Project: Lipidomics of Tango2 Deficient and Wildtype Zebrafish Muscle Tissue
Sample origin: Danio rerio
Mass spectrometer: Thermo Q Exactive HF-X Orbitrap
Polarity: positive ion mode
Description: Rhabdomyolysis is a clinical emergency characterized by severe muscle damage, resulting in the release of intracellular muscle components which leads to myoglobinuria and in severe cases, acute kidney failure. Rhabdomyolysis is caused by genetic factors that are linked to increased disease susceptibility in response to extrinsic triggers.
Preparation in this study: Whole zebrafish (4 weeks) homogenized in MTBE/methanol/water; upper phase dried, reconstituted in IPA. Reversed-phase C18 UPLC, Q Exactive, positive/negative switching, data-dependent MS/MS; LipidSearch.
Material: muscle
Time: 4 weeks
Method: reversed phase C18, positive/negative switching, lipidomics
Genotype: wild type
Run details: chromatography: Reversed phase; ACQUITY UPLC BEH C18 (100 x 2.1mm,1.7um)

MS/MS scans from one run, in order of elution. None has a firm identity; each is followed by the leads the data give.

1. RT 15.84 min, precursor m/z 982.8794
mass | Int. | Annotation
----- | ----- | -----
71.086 | 0.273 | C5H11+
81.071 | 0.753 | C6H9+
83.086 | 0.440 | C6H11+
85.102 | 0.254 | C6H13+
93.071 | 0.376 | C7H9+
95.086 | 0.906 | C7H11+
97.102 | 0.351 | C7H13+
109.102 | 0.523 | C8H13+
121.102 | 0.496 | C9H13+
123.117 | 0.270 | C9H15+
135.117 | 0.430 | C10H15+
597.490 | 0.565 | C39H65O4+
625.520 | 0.259 | C41H69O4+
637.602 | 0.261 | 
661.608 | 0.299 | 
683.594 | 0.454 | 
685.613 | 0.524 | 
687.635 | 1.000 | 
Assignment: The ion is C63H116NO6+. Confidence 1.00.

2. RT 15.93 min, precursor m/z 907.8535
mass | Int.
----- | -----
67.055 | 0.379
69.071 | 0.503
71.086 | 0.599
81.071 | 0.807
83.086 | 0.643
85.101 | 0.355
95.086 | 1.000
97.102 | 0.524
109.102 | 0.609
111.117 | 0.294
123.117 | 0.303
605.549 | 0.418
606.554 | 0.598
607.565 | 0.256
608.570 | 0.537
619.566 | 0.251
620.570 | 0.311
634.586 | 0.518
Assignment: Ion formula probably C57H112NO6+.

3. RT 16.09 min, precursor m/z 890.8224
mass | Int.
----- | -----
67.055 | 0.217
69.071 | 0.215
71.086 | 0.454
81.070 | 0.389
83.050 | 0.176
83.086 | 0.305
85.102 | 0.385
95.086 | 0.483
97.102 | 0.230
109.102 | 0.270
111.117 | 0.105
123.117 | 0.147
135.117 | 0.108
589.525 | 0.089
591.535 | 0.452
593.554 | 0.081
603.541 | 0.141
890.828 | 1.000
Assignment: Fragments with one fitting formula: 135.117 C10H15+, 123.117 C9H15+, 111.117 C8H15+, 109.102 C8H13+, 97.102 C7H13+, 95.086 C7H11+, 85.102 C6H13+, 83.086 C6H11+, 83.050 C5H7O+, 81.070 C6H9+, 71.086 C5H11+, 69.071 C5H9+, 67.055 C5H7+.

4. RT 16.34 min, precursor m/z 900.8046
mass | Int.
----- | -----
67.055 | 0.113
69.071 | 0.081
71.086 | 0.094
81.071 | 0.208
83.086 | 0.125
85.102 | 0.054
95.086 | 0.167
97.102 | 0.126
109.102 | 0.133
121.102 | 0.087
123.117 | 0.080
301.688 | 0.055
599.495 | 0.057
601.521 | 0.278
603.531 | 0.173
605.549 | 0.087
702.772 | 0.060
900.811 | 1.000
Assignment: Fragments with one fitting formula: 123.117 C9H15+, 121.102 C9H13+, 109.102 C8H13+, 97.102 C7H13+, 95.086 C7H11+, 85.102 C6H13+, 83.086 C6H11+, 81.071 C6H9+, 71.086 C5H11+, 69.071 C5H9+, 67.055 C5H7+. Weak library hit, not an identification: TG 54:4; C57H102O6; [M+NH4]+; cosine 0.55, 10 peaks. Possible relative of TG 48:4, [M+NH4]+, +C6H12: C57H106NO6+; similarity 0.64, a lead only.

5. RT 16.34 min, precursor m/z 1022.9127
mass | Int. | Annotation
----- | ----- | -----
71.086 | 0.498 | C5H11+
81.071 | 0.755 | C6H9+
83.086 | 0.521 | C6H11+
85.102 | 0.375 | C6H13+
91.055 | 0.299 | C7H7+
95.086 | 0.910 | C7H11+
97.102 | 0.501 | C7H13+
107.086 | 0.233 | C8H11+
109.102 | 0.428 | C8H13+
117.070 | 0.255 | C9H9+
119.086 | 0.236 | C9H11+
121.102 | 0.275 | C9H13+
123.117 | 0.266 | C9H15+
131.086 | 0.225 | C10H11+
651.535 | 0.253 | 
675.630 | 0.963 | C44H83O4+
677.644 | 1.000 | 
735.627 | 0.229 | 
Assignment: The ion is C66H120NO6+. Confidence 0.98.

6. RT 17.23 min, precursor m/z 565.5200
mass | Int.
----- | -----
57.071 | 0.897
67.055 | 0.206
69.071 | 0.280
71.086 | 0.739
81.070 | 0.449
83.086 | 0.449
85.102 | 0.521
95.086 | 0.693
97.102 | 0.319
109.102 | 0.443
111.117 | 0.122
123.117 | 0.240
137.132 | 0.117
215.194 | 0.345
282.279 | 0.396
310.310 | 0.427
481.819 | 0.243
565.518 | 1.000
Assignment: Ranked ion formulas (unconfirmed): C36H69O4+ (score 0.83, explains 73%). If right, neutral C36H68O4, [M+H]+. If C36H69O4+: peaks explained: 137.132 C10H17+, 123.117 C9H15+, 111.117 C8H15+, 109.102 C8H13+, 97.102 C7H13+, 95.086 C7H11+, 85.102 C6H13+, 83.086 C6H11+, 81.070 C6H9+, 71.086 C5H11+, 69.071 C5H9+, 67.055 C5H7+, 57.071 C4H9+. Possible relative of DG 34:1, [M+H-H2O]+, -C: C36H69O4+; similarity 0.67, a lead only.

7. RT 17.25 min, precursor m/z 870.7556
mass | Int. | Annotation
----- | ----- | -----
67.055 | 0.516 | C5H7+
69.071 | 0.433 | C5H9+
71.086 | 0.339 | C5H11+
81.071 | 0.847 | C6H9+
83.086 | 0.479 | C6H11+
93.070 | 0.429 | C7H9+
95.086 | 0.894 | C7H11+
97.102 | 0.304 | C7H13+
107.086 | 0.315 | C8H11+
109.102 | 0.495 | C8H13+
121.102 | 0.505 | C9H13+
123.117 | 0.305 | C9H15+
135.117 | 0.420 | C10H15+
571.471 | 0.469 | 
573.488 | 0.706 | 
575.502 | 1.000 | 
597.489 | 0.520 | C39H65O4+
599.501 | 0.324 | 
Assignment: The ion is C55H100NO6+. Confidence 1.00.

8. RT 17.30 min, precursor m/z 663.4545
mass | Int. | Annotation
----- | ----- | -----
57.071 | 0.563 | C4H9+
67.055 | 0.112 | C5H7+
69.071 | 0.169 | C5H9+
71.086 | 0.407 | C5H11+
81.070 | 0.238 | C6H9+
83.086 | 0.216 | C6H11+
85.102 | 0.288 | C6H13+
95.086 | 0.323 | C7H11+
97.102 | 0.196 | C7H13+
100.113 | 0.161 | 
109.102 | 0.201 | C8H13+
381.384 | 0.300 | 
383.141 | 0.149 | 
439.204 | 0.436 | C26H32O4P+
495.266 | 1.000 | C30H40O4P+
551.330 | 0.503 | C34H48O4P+
607.392 | 0.162 | C38H56O4P+ (C4H8 lost)
645.629 | 0.136 | 
Assignment: Ion formula probably C42H64O4P+. Confidence 0.85. The spectrum may be mixed.
Possible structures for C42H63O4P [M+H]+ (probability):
Tris(2,4-di-tert-butylphenyl)phosphate, CC(C)(C)c1ccc(OP(=O)(Oc2ccc(C(C)(C)C)cc2C(C)(C)C)Oc2ccc(C(C)(C)C)cc2C(C)(C)C)c(C(C)(C)C)c1 0.20
something else 0.80
